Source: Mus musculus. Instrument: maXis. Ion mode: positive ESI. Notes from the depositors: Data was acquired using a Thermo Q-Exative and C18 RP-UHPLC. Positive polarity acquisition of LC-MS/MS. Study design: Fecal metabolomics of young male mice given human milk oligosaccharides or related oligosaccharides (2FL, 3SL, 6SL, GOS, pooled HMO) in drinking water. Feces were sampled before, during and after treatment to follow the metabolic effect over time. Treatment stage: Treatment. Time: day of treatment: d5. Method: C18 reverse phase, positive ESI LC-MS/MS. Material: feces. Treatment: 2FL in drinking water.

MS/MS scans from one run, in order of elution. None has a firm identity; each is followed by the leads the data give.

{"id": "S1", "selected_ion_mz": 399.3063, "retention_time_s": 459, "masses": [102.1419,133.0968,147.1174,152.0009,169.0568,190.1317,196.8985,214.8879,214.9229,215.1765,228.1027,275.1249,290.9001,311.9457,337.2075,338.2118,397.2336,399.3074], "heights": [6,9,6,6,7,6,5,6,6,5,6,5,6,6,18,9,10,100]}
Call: Low-mass fragments fit 147.1174 C11H15+.

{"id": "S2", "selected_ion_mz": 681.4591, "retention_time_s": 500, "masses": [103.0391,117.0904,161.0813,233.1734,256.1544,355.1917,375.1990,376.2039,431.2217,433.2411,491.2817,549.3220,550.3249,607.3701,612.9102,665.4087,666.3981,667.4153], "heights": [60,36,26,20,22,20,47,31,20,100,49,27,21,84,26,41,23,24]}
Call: Low-mass fragments fit 103.0391 C4H7O3+.

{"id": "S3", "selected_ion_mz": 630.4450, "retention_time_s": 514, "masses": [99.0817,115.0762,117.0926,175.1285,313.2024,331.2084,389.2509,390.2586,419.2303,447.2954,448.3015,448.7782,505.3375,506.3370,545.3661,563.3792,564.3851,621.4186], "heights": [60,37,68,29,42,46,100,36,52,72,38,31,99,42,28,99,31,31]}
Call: Low-mass fragments fit 115.0762 C6H11O2+, 99.0817 C6H11O+.

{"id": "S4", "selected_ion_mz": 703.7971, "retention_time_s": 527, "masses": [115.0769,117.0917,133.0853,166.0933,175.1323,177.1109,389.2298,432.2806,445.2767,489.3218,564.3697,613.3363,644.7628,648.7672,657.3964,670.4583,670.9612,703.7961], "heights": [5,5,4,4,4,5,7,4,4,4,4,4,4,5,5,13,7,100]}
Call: Low-mass fragments fit 117.0917 C6H13O2+.

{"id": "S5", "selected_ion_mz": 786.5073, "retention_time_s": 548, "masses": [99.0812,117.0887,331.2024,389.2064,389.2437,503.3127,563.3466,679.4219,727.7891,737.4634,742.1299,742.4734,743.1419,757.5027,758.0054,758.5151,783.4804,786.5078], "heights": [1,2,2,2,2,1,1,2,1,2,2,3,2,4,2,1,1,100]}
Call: Losses from the precursor: CO to 758.5151. Low-mass fragments fit 99.0812 C6H11O+.

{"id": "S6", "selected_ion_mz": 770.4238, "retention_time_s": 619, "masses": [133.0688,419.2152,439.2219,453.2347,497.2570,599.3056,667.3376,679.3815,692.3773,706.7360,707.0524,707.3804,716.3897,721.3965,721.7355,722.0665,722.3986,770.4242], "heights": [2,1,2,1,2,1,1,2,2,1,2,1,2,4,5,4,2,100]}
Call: Losses from the precursor: 3 H2O to 716.3897, C6H6 to 692.3773.
